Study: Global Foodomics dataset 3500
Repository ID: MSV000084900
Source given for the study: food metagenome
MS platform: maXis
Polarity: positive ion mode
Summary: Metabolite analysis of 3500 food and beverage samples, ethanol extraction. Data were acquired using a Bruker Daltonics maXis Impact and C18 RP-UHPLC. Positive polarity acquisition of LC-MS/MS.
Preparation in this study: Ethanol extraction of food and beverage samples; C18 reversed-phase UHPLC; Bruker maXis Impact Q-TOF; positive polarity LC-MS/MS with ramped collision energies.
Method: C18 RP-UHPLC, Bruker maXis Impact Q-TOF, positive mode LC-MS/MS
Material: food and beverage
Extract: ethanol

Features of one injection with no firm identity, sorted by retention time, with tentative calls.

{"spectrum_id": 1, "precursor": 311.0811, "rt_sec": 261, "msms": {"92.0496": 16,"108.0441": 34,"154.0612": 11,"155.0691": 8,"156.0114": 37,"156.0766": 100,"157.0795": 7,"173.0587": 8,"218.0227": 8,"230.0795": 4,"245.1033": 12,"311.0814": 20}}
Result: [M+H]+ of C12H14N4O4S, probably Sulfadimethoxine, COc1cc(NS(=O)(=O)c2ccc(N)cc2)nc(OC)n1. Confidence 0.79.
Structure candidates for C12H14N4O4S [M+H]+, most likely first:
Sulfadimethoxine, COc1cc(NS(=O)(=O)c2ccc(N)cc2)nc(OC)n1 0.79
sulphamoprine, COc1cc(OC)nc(NS(=O)(=O)c2ccc(N)cc2)n1 0.09
Sulfadoxine, COc1ncnc(NS(=O)(=O)c2ccc(N)cc2)c1OC 0.05
not listed 0.07
Peak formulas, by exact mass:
m/z 92.0496 C6H6N+ (piece *c1ccc(N)cc1)
m/z 108.0441 C6H6NO+
m/z 154.0612 C6H8N3O2+ (piece *Nc1cc(OC)nc(OC)n1)
m/z 156.0114 C6H6NO2S+ (piece *S(=O)(=O)c1ccc(N)cc1)
m/z 156.0766 C6H10N3O2+ (piece *Nc1cc(OC)nc(OC)n1)
m/z 218.0227 C6H8N3O4S+ (piece *S(=O)(=O)Nc1cc(OC)nc(OC)n1)
m/z 245.1033 C12H13N4O2+
m/z 311.0814 C12H15N4O4S+ (precursor)

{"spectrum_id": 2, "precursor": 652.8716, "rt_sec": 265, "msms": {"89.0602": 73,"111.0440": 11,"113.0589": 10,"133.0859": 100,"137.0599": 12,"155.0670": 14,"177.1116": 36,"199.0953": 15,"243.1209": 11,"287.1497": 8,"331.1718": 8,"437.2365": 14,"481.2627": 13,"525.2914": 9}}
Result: Small ions: 137.0599 C8H9O2+, 111.0440 C6H7O2+.

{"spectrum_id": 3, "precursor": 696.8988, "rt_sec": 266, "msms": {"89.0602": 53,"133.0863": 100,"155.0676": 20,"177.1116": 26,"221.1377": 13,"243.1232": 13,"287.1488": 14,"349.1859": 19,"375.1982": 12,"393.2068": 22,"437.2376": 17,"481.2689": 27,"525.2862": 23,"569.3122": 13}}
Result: Unassigned.

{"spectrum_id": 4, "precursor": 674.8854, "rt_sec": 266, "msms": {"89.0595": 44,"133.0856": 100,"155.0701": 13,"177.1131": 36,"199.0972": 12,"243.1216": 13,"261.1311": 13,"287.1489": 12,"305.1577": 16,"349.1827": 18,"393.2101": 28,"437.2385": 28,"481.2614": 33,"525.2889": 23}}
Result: Small ions: 155.0701 C8H11O3+, 89.0595 C4H9O2+.

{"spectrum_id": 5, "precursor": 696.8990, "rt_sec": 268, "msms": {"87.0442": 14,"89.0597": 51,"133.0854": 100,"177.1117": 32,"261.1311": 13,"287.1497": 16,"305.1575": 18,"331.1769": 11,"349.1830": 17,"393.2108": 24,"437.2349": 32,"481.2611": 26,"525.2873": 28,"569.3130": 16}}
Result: Small ions: 89.0597 C4H9O2+, 87.0442 C4H7O2+.

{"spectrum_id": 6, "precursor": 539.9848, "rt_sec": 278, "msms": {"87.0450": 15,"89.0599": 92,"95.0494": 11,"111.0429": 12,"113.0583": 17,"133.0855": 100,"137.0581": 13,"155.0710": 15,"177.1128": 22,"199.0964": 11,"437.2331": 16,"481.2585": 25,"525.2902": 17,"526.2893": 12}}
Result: Small ions: 95.0494 C6H7O+, 89.0599 C4H9O2+.

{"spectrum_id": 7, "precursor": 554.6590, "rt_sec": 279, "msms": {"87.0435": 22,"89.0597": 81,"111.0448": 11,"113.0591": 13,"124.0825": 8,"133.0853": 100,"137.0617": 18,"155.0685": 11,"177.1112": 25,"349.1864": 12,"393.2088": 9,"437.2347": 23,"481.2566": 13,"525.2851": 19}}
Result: Small ions: 89.0597 C4H9O2+, 87.0435 C4H7O2+.

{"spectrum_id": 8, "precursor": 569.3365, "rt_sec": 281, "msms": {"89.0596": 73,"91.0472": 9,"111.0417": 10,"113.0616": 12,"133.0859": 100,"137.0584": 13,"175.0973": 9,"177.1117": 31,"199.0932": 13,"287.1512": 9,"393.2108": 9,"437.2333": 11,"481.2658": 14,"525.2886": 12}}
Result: Small ions: 89.0596 C4H9O2+.

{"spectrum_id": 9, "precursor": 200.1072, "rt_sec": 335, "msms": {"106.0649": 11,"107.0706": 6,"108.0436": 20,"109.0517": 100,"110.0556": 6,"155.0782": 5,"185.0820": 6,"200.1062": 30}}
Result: Tentatively 3-(4-methylanilino)phenol, Cc1ccc(Nc2cccc(O)c2)cc1 or a related isomer (C13H13NO, [M+H]+). Confidence 0.51.
Peak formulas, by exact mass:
m/z 106.0649 C7H8N+
m/z 108.0436 C6H6NO+
m/z 109.0517 C6H7NO+•
m/z 200.1062 C13H14NO+ (precursor)

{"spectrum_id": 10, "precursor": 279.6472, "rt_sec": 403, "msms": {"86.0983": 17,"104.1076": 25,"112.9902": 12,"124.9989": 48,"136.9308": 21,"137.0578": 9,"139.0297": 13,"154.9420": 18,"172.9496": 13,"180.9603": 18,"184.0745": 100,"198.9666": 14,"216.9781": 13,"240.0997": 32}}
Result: Likely inorganic or metal-containing ion. A better scan would help confirm this. Confidence 0.74.

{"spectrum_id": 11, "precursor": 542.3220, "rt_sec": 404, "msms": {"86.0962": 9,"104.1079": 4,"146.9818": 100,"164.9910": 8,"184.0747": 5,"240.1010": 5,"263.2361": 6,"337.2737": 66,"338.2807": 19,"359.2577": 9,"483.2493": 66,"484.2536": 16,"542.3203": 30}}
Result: Ion C26H50NNaO7P+, likely [M+Na]+ of C26H50NO7P; structure open. Confidence 1.00.
Peak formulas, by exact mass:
m/z 86.0962 C5H12N+
m/z 146.9818 C2H5NaO4P+
m/z 184.0747 C12H10NO+
m/z 240.1010 C15H14NO2+
m/z 263.2361 C18H31O+
m/z 337.2737 C21H37O3+
m/z 359.2577 C23H35O3+
m/z 542.3203 C26H50NNaO7P+ (precursor)

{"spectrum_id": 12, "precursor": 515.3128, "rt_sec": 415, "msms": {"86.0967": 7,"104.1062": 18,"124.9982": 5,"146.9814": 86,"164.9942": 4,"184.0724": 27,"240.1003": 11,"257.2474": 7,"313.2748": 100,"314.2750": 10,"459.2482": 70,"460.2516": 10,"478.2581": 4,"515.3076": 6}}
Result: Precursor loses C4H8 to 459.2482. Small ions: 104.1062 C5H14NO+, 86.0967 C5H12N+.

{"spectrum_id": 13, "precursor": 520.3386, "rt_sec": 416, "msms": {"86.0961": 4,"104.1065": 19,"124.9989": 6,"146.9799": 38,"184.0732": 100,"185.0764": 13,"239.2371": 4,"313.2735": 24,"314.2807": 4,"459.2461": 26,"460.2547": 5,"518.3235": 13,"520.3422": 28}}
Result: A weak lead: LPC 18:2, C26H50NO7P, [M+H]+. Confidence 0.54.
Peak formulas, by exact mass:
m/z 86.0961 C5H12N+
m/z 104.1065 C5H14NO+
m/z 124.9989 C2H6O4P+
m/z 184.0732 C5H15NO4P+
m/z 239.2371 C16H31O+
m/z 313.2735 C19H37O3+
m/z 520.3422 C26H51NO7P+ (precursor)

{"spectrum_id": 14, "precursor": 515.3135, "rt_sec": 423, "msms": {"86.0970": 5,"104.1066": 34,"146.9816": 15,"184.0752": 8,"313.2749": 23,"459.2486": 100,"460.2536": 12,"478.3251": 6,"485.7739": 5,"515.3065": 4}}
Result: Precursor loses C4H8 to 459.2486. Small ions: 104.1066 C5H14NO+.

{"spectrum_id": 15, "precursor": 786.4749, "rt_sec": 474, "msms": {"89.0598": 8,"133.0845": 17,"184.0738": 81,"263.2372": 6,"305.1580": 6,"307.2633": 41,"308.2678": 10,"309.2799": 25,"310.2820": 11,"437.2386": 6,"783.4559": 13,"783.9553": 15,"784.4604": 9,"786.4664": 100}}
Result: Small ions: 89.0598 C4H9O2+.

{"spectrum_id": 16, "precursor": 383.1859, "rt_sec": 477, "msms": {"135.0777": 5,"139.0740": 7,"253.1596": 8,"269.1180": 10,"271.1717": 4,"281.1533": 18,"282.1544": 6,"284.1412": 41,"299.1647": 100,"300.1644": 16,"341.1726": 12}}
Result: Ion C23H27O5+, likely [M+H]+ of C23H26O5; structure open. Confidence 0.78.
Peak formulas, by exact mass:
m/z 281.1533 C19H21O2+
m/z 284.1412 C18H20O3+•
m/z 299.1647 C19H23O3+

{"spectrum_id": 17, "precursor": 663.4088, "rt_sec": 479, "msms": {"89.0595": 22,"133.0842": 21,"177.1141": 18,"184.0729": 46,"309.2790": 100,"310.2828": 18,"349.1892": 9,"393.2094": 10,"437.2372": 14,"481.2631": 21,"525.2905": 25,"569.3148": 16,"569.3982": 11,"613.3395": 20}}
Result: Small ions: 89.0595 C4H9O2+.

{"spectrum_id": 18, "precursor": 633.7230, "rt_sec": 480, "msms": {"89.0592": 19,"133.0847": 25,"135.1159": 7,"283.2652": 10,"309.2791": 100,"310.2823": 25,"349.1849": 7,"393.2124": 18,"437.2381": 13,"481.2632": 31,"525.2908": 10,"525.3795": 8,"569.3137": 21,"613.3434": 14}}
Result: Small ions: 89.0592 C4H9O2+.

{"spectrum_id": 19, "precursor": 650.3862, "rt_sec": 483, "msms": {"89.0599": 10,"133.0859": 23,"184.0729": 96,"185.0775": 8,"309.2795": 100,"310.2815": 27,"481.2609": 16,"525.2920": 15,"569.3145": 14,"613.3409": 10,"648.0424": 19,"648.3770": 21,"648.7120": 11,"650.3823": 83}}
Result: Small ions: 89.0599 C4H9O2+.

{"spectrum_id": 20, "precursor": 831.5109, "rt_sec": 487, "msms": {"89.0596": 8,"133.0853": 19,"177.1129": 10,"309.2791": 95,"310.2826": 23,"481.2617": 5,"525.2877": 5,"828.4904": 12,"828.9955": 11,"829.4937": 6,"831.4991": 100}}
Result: Small ions: 89.0596 C4H9O2+.

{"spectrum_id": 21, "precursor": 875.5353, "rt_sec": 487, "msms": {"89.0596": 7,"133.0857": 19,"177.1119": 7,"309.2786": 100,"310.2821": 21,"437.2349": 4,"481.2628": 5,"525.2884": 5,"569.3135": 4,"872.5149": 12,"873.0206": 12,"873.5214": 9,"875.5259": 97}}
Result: Small ions: 89.0596 C4H9O2+.

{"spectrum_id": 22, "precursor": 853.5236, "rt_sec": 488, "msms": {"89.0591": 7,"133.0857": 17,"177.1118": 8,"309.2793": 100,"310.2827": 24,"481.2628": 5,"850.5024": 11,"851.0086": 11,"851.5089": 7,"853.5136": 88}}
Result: Small ions: 89.0591 C4H9O2+.

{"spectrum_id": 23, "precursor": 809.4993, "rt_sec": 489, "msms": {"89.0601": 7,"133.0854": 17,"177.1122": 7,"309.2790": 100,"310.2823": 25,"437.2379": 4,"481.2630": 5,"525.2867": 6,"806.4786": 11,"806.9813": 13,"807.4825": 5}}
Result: Small ions: 89.0601 C4H9O2+.

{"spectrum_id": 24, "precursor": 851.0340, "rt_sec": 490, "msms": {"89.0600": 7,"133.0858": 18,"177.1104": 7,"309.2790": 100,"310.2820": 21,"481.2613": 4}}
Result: Small ions: 89.0600 C4H9O2+.

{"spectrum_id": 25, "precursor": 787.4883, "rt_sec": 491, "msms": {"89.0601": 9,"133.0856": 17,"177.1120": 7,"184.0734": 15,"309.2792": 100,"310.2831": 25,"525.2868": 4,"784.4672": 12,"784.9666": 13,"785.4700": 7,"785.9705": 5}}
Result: Small ions: 89.0601 C4H9O2+.

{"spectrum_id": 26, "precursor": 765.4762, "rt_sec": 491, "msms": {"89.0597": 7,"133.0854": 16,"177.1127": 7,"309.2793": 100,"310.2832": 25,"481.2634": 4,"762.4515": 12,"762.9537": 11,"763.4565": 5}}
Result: Small ions: 89.0597 C4H9O2+.

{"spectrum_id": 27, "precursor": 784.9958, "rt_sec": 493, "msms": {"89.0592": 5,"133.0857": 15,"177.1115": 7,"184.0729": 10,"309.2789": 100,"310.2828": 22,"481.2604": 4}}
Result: Small ions: 89.0592 C4H9O2+.

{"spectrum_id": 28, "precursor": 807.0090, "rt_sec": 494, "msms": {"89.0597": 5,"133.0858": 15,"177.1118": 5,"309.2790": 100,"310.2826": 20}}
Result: Small ions: 89.0597 C4H9O2+.

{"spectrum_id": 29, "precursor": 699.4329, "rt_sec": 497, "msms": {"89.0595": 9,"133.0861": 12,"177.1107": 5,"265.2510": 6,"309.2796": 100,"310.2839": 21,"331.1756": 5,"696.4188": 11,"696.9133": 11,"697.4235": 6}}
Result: Small ions: 89.0595 C4H9O2+.
